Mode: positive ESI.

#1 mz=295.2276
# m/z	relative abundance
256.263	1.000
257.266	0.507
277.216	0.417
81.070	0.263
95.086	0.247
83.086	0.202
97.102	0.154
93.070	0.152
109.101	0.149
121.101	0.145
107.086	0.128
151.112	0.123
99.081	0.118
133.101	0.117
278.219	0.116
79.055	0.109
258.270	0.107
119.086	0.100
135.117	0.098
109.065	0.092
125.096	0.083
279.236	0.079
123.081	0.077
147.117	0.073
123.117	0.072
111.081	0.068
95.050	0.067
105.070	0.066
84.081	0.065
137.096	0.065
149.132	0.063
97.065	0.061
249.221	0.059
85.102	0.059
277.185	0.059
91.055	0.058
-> Ion C18H31O3+, likely [M+H]+ of C18H30O3; structure open. Eluted at 306 s.
Annotated peaks: 79.055 C6H7+; 81.070 C6H9+; 83.086 C6H11+; 85.102 C6H13+; 91.055 C7H7+; 93.070 C7H9+; 95.050 C6H7O+; 95.086 C7H11+; 97.065 C6H9O+ loss of C12H22O2; 97.102 C7H13+ loss of C11H18O3; 99.081 C6H11O+ loss of C12H20O2; 105.070 C8H9+ loss of C10H22O3; 107.086 C8H11+ loss of C10H20O3; 109.065 C7H9O+ loss of C11H22O2; 109.101 C8H13+ loss of C10H18O3; 111.081 C7H11O+ loss of C11H20O2; 119.086 C9H11+ loss of C9H20O3; 121.101 C9H13+ loss of C9H18O3; 123.081 C8H11O+ loss of C10H20O2; 123.117 C9H15+ loss of C9H16O3; 125.096 C8H13O+ loss of C10H18O2; 133.101 C10H13+ loss of C8H18O3; 135.117 C10H15+ loss of C8H16O3; 137.096 C9H13O+ loss of C9H18O2; 147.117 C11H15+ loss of C7H16O3; 149.132 C11H17+ loss of C7H14O3; 151.112 C10H15O+ loss of C8H16O2; 249.221 C17H29O+ loss of CH2O2; 277.216 C18H29O2+ loss of H2O

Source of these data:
Listed for the study as a whole: Homo sapiens, environmental samples
Acquired on: Orbitrap (Q-Exactive)
Study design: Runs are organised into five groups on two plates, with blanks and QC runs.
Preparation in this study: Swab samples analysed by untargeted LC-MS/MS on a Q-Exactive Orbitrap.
Sample metadata: material: swab
MassIVE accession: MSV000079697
